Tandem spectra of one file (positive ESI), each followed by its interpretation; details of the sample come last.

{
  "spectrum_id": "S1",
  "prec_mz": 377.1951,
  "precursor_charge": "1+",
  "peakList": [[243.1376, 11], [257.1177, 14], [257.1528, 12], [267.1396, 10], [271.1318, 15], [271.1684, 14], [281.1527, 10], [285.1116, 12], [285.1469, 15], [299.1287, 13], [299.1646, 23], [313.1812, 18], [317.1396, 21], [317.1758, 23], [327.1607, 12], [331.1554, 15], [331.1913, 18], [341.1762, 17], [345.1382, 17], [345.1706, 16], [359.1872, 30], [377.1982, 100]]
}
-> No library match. No confident formula. Observed at 7.5 min.

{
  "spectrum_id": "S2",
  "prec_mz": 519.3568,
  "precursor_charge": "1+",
  "peakList": [[475.3669, 100, "C32H47N2O+ (CO2 lost)"], [519.3560, 25, "C33H47N2O3+ precursor"]]
}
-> Ion formula probably C33H47N2O3+. This scan alone may not settle the call. Estimated probability 0.86. Observed at 7.5 min.

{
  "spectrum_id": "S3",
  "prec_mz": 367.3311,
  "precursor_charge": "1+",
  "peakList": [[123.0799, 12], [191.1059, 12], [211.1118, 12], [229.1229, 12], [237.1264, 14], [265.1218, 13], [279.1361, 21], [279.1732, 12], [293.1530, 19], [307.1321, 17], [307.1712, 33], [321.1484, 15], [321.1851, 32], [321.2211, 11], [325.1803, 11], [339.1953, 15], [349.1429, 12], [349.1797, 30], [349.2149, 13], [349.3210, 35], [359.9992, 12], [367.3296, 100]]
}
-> Ion formula probably C22H43N2O2+. Observed at 8.5 min.

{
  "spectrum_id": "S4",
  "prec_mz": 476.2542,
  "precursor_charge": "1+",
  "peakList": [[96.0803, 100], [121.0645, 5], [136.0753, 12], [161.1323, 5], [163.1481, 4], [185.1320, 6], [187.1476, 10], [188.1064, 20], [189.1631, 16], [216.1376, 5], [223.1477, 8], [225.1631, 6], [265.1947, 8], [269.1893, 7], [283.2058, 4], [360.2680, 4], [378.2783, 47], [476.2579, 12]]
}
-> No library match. No confident formula. By mass alone: 136.0753 C8H10NO+, 121.0645 C8H9O+, 96.0803 C6H10N+. Observed at 8.4 min.

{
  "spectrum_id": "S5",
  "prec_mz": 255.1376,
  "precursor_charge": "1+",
  "peakList": [[91.0537, 11, "C7H7+ (C10H12O2 lost)"], [105.0330, 74, "C7H5O+ (C10H14O lost)"], [115.0537, 15, "C9H7+ (C8H12O2 lost)"], [131.0851, 4, "C10H11+ (C7H8O2 lost)"], [135.0799, 5, "C9H11O+ (C8H8O lost)"], [149.0955, 10, "C10H13O+ (C7H6O lost)"], [159.0798, 19, "C11H11O+ (C6H8O lost)"], [163.0750, 8, "C10H11O2+ (C7H8 lost)"], [167.0851, 3, "C13H11+ (C4H8O2 lost)"], [171.0803, 4, "C12H11O+ (C5H8O lost)"], [181.1000, 3, "C14H13+ (C3H6O2 lost)"], [194.1081, 8, "C15H14+•"], [195.1159, 5, "C15H15+ (C2H4O2 lost)"], [199.0747, 17, "C13H11O2+ (C4H8 lost)"], [209.1318, 61, "C16H17+ (CH2O2 lost)"], [213.1265, 4, "C15H17O+ (C2H2O lost)"], [219.1173, 3], [222.1032, 25, "C16H14O+•"], [227.1068, 4], [227.1421, 23, "C16H19O+ (CO lost)"], [237.1266, 68, "C17H17O+ (H2O lost)"], [255.1389, 100, "C17H19O2+ precursor"]]
}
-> Ion formula C17H19O2+; adduct and structure open. This scan alone may not settle the call. Estimated probability 0.98. Observed at 8.9 min.

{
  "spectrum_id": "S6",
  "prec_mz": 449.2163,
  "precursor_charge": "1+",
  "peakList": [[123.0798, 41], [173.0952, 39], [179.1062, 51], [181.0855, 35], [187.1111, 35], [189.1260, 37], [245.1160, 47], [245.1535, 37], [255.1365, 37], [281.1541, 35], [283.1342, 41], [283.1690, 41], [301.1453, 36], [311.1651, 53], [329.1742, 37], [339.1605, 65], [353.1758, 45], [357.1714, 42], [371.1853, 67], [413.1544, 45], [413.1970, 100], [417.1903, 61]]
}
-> Ion formula probably C24H33O8+. Observed at 8.4 min.

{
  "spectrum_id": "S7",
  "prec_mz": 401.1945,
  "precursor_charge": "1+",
  "peakList": [[281.1523, 3, "C19H21O2+ (C4H8O4 lost)"], [295.1673, 4, "C20H23O2+ (C3H6O4 lost)"], [309.1479, 3, "C20H21O3+ (C3H8O3 lost)"], [309.1835, 4, "C21H25O2+ (C2H4O4 lost)"], [323.1631, 5, "C21H23O3+ (C2H6O3 lost)"], [323.1993, 5, "C22H27O2+ (CH2O4 lost)"], [327.1576, 4, "C20H23O4+ (C3H6O2 lost)"], [327.1950, 5, "C21H27O3+ (C2H2O3 lost)"], [337.2154, 4], [341.1363, 4, "C20H21O5+ (C3H8O lost)"], [341.1735, 8, "C21H25O4+ (C2H4O2 lost)"], [341.2099, 7], [351.1557, 3], [355.1887, 6, "C22H27O4+ (CH2O2 lost)"], [355.2264, 6], [357.1989, 4], [365.2110, 4], [369.1668, 7], [369.2055, 4], [383.1871, 6], [383.2203, 7], [401.1927, 100, "C23H29O6+ precursor"]]
}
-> Ion formula probably C23H29O6+. Possibly formed in the source. Estimated probability 0.80. Observed at 8.6 min.

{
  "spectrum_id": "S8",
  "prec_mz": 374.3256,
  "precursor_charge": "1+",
  "peakList": [[255.2312, 100, "C16H31O2+ (C5H13NO2 lost)"], [280.9999, 8], [328.0053, 5], [355.9991, 6], [374.3246, 22, "C21H44NO4+ precursor"]]
}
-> Ion formula C21H44NO4+; adduct and structure open. This scan alone may not settle the call. Estimated probability 0.95. Observed at 8.7 min.

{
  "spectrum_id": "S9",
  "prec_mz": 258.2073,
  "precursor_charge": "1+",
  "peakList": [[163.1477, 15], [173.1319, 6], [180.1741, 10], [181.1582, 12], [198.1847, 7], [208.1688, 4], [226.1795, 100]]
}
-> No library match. No confident formula. Mass differences fit CH4O to 226.1795. Observed at 8.1 min.

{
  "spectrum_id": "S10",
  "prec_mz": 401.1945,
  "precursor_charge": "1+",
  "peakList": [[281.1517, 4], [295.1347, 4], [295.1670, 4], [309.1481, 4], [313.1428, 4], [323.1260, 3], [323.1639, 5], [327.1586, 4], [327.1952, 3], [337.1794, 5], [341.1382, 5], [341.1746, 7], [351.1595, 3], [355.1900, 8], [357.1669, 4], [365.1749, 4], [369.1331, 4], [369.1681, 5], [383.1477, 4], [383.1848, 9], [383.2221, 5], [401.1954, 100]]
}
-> Ion formula probably C23H29O6+. This ion alone may not settle the call. Observed at 7.6 min.

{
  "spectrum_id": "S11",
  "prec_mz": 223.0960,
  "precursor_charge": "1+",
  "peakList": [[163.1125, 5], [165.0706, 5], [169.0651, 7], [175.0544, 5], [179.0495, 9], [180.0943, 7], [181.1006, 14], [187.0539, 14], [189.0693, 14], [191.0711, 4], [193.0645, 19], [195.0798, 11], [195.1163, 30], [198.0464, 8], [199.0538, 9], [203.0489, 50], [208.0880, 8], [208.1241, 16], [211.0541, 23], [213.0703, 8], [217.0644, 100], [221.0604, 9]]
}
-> Ion formula C12H15O4+; adduct and structure open. This scan alone may not settle the call. Observed at 7.9 min.

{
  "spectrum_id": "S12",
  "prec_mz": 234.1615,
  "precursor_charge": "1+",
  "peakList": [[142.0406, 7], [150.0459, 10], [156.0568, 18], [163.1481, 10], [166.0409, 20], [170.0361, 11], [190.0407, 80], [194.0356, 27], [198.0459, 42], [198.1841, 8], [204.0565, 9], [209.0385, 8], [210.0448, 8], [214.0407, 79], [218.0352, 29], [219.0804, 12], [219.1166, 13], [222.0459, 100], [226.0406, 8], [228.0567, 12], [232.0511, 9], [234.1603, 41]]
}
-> Ion formula probably C12H25ClNO+. This scan alone may not settle the call. Observed at 8.8 min.

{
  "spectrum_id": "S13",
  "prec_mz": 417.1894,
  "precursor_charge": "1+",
  "peakList": [[269.1157, 3, "C17H17O3+ (C6H12O4 lost)"], [297.1468, 5, "C19H21O3+ (C4H8O4 lost)"], [311.1630, 7, "C20H23O3+ (C3H6O4 lost)"], [321.1471, 4, "C21H21O3+ (C2H8O4 lost)"], [325.1419, 5, "C20H21O4+ (C3H8O3 lost)"], [325.1781, 4, "C21H25O3+ (C2H4O4 lost)"], [329.1379, 3, "C19H21O5+ (C4H8O2 lost)"], [329.1745, 4], [339.1586, 7, "C21H23O4+ (C2H6O3 lost)"], [339.1952, 5], [343.1531, 3, "C20H23O5+ (C3H6O2 lost)"], [353.1752, 4], [353.2092, 4], [357.1695, 8], [371.1852, 8], [373.1613, 3], [373.1997, 4, "C22H29O5+ (CO2 lost)"], [381.2064, 3], [385.1640, 7, "C22H25O6+ (CH4O lost)"], [399.1772, 9], [399.2185, 7], [417.1898, 100, "C23H29O7+ precursor"]]
}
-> Ion formula probably C23H29O7+. This scan alone may not settle the call. Estimated probability 0.83. Observed at 7.5 min.

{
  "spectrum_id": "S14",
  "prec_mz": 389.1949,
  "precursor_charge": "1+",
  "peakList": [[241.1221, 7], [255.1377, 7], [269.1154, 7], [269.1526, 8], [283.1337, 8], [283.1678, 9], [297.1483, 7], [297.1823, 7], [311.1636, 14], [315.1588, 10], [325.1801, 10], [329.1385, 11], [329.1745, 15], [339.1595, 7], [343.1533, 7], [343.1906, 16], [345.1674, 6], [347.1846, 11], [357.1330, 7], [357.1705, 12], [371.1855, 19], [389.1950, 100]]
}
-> Ion C22H29O6+, likely [M+H]+ of C22H28O6; structure open. Observed at 7.6 min.

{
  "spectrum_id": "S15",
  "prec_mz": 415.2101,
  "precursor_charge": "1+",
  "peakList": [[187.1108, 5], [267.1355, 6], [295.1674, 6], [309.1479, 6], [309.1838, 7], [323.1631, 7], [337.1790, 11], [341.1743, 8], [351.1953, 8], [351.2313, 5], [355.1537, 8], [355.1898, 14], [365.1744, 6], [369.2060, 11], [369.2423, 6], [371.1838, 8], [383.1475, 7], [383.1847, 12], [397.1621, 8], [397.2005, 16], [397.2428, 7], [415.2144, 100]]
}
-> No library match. Tentative formulas, best first: C24H31O6+ 0.88. Under C24H31O6+: main product ions: 397.2005 C24H29O5+, 383.1847 C23H27O5+, 371.1838 C22H27O5+, 355.1898 C22H27O4+, 341.1743 C21H25O4+, 337.1790 C22H25O3+, 323.1631 C21H23O3+, 309.1838 C21H25O2+, 309.1479 C20H21O3+, 295.1674 C20H23O2+, 187.1108 C13H15O+. Observed at 8.2 min.

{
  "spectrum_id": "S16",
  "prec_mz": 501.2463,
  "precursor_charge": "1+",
  "peakList": [[62.0603, 25], [91.0541, 18, "C7H7+"], [93.0699, 20, "C7H9+"], [95.0855, 17, "C7H11+"], [107.0857, 21, "C8H11+"], [109.1009, 21, "C8H13+"], [121.1012, 28, "C9H13+"], [123.0803, 18, "C8H11O+"], [131.0856, 21, "C10H11+"], [133.1010, 37, "C10H13+"], [135.1168, 27, "C10H15+"], [145.1006, 18, "C11H13+"], [147.1164, 21, "C11H15+"], [157.1004, 20, "C12H13+"], [159.1168, 23, "C12H15+"], [227.1436, 17], [329.2678, 32], [360.2598, 100], [457.2615, 23], [469.2210, 25, "C27H33O7+ (CH4O lost)"], [483.2300, 18], [483.2770, 24]]
}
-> Ion formula probably C28H37O8+. This scan alone may not settle the call. Estimated probability 0.72. Observed at 8.7 min.

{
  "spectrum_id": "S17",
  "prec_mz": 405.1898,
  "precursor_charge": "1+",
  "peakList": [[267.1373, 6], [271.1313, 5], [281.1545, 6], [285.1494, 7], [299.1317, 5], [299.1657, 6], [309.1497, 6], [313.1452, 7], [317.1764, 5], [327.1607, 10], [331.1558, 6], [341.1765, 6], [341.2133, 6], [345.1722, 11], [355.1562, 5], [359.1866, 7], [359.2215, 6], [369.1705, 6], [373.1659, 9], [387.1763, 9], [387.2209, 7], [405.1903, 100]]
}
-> Ion formula C22H29O7+; adduct and structure open. This scan alone may not settle the call. Observed at 7.6 min.

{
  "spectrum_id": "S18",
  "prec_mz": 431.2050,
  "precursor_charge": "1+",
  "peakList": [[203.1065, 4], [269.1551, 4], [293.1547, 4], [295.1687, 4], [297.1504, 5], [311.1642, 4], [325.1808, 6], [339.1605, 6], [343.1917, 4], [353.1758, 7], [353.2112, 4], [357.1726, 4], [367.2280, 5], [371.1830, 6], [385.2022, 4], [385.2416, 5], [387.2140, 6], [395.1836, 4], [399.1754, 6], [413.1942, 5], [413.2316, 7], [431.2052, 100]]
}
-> Ion formula probably C24H31O7+. Observed at 8.5 min.

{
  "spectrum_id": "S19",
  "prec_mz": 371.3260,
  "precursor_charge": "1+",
  "peakList": [[268.2624, 100, "C17H34NO+ (C4H9NO2 lost)"]]
}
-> Ion formula probably C21H43N2O3+. This scan alone may not settle the call. Estimated probability 0.79. Observed at 8.5 min.

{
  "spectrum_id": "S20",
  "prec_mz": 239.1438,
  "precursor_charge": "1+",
  "peakList": [[161.0595, 6], [169.1002, 2, "C13H13+ (C4H6O lost)"], [183.1155, 2, "C14H15+ (C3H4O lost)"], [197.0966, 2], [197.1321, 3, "C15H17+ (C2H2O lost)"], [211.1110, 5, "C15H15O+ (C2H4 lost)"], [211.1476, 3, "C16H19+ (CO lost)"], [221.0993, 3], [221.1343, 2], [239.1425, 100, "C17H19O+ precursor"]]
}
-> Ion formula probably C17H19O+. Estimated probability 0.85. Observed at 8.9 min.

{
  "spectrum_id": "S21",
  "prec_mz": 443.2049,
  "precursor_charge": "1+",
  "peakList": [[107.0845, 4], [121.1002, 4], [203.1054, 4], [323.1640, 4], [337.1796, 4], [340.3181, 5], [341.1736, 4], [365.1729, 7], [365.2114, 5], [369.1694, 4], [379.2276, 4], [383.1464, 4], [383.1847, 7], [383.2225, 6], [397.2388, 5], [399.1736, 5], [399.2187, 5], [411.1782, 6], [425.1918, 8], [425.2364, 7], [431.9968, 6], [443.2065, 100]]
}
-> Ion formula probably C25H31O7+. This ion alone may not settle the call. Observed at 7.9 min.

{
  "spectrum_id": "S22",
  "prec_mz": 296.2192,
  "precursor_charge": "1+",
  "peakList": [[264.1930, 2, "C14H27NNaO2+ (CH4O lost)"], [268.1413, 1], [272.0619, 1], [296.2186, 100, "C15H31NNaO3+ precursor"]]
}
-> Ion formula probably C15H31NNaO3+. Estimated probability 0.52. Observed at 8.3 min.

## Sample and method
Source given for the study: environmental samples
Mass spectrometer: Q Exactive
Setting: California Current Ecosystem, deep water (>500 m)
Material: deep seawater dissolved organic matter
Project: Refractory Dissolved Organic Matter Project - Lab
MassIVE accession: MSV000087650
